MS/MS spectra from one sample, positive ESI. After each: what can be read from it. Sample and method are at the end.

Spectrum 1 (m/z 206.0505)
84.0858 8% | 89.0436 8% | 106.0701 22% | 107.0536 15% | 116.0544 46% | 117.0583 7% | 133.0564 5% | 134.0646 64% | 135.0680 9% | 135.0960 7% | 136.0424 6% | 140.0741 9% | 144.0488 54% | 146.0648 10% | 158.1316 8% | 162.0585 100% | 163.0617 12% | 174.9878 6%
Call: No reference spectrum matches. Ranked ion formulas (unconfirmed): C7H12NO4S+ (score 0.34, explains 69%). Eluted at 0.8 min.

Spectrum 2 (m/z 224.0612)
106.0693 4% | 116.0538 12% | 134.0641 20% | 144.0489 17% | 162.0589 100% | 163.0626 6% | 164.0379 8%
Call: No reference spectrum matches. Ranked ion formulas (unconfirmed): C7H14NO5S+ (score 0.31, explains 94%). Eluted at 0.9 min.

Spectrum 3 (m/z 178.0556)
81.0388 6% | 91.0229 6% = C3H7OS+ (loss of C3H5NO2) | 91.0578 4% = C4H11S+ (loss of C2HNO3) | 104.0536 9% = C4H10NS+ (loss of C2H2O3) | 106.0321 9% = C3H8NOS+ (loss of C3H4O2) | 108.0482 4% = C3H10NOS+ (loss of C3H2O2) | 115.0576 11% | 117.0612 9% | 119.0785 4% | 132.0491 21% = C5H10NOS+ (loss of CH2O2) | 132.0851 5% | 133.0561 14% | 133.0798 4% | 134.0631 5% = C5H12NOS+ (loss of CO2) | 136.0435 6% = C4H10NO2S+ (loss of C2H2O) | 142.0695 6% | 143.0753 6% | 150.0593 100% = C5H12NO2S+ (loss of CO) | 151.0626 11% | 159.0720 4% | 160.0503 6% | 160.0784 25% | 162.0596 11%
Call: C6H12NO3S+; most likely C6H11NO3S as [M+H]+. No structure assigned. Eluted at 0.9 min.
Possible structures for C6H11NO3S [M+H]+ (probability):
  N-formyl-l-methionine, CSCCC(NC=O)C(=O)O: 0.11
  2-acetamido-4-sulfanylbutanoic acid, CC(=O)NC(CCS)C(=O)O: 0.07
  other: 0.82

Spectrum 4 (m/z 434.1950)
112.1172 5% | 120.0859 4% = C5H14NS+ | 127.0912 16% | 129.1422 5% | 153.1065 3% | 159.0618 7% | 166.0913 4% = C6H16NO2S+ | 169.1010 49% = C13H13+ | 170.1054 4% | 183.1169 5% = C14H15+ | 201.0727 36% | 203.0762 3% | 235.0609 6% | 240.1769 6% | 252.0867 4% | 257.2018 10% | 266.1047 4% = C14H20NS2+ | 272.1462 11% | 289.1725 6% = C12H25N4O2S+ | 306.1344 9% = C12H24N3O2S2+ | 323.1607 9% = C12H27N4O2S2+ | 347.1608 4% = C14H27N4O2S2+ (loss of C3H5NO2) | 374.1710 6% = C15H28N5O2S2+ (loss of C2H4O2) | 375.1572 6% = C15H27N4O3S2+ (loss of C2H5NO) | 392.1820 18% = C15H30N5O3S2+ (loss of C2H2O) | 416.1807 9% = C17H30N5O3S2+ (loss of H2O) | 417.1780 4% | 434.1906 100% = C17H32N5O4S2+ precursor
Call: C17H32N5O4S2+; most likely C17H31N5O4S2 as [M+H]+. No structure assigned. A better scan would help confirm this. Eluted at 0.9 min.

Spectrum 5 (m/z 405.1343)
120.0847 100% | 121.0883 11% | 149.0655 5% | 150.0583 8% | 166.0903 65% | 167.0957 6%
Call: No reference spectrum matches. Ranked ion formulas (unconfirmed): C16H25N2O8S+ (score 0.14, explains 94%). Eluted at 1.0 min.

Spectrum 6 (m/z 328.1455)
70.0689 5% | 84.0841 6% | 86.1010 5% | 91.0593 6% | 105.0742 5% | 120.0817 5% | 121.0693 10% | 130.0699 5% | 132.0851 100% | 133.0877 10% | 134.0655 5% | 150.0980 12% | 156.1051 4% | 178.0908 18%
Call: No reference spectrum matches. No confident formula. Eluted at 1.3 min.

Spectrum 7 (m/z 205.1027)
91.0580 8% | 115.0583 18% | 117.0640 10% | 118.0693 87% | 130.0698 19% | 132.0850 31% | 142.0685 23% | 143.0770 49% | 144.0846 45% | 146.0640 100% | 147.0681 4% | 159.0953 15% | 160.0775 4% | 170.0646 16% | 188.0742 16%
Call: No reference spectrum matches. Ranked ion formulas (unconfirmed): C8H17N2O2S+ (score 0.72, explains 89%). If right, neutral C8H16N2O2S, [M+H]+. Assuming C8H17N2O2S+: peaks explained: 188.0742 C8H14NO2S+, 170.0646 C8H12NOS+, 159.0953 C7H15N2S+, 146.0640 C6H12NOS+, 144.0846 C7H14NS+, 142.0685 C7H12NS+, 132.0850 C6H14NS+, 130.0698 C6H12NS+, 118.0693 C5H12NS+, 115.0583 C6H11S+, 91.0580 C4H11S+. Neutral losses: H2O + NH3 to 170.0646, C2H5NO2 to 130.0698. Eluted at 1.8 min.

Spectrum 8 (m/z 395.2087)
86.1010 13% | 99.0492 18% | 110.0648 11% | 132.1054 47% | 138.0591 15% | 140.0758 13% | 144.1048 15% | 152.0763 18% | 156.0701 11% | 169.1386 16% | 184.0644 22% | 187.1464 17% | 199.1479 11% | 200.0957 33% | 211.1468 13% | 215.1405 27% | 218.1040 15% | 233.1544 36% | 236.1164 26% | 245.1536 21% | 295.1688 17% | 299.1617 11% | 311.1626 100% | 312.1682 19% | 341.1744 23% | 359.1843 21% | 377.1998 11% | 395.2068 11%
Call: Probably not a sample metabolite as such: calcium adduct ion, CaC15H37N3O4S+. Eluted at 1.8 min.

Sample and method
Sample origin: Mus musculus
Acquired on: impact
Material: feces
Method: LC-MS C18 positive ESI, maXis Impact
Extract: 50% methanol
Latitude and longitude as deposited: 32.84 N, 117.26 W
Time: day 90 post-infection
Health: Chagas disease (infected)
Infection phase: post
Treatment: Trypanosoma cruzi infection (CL+Luc)
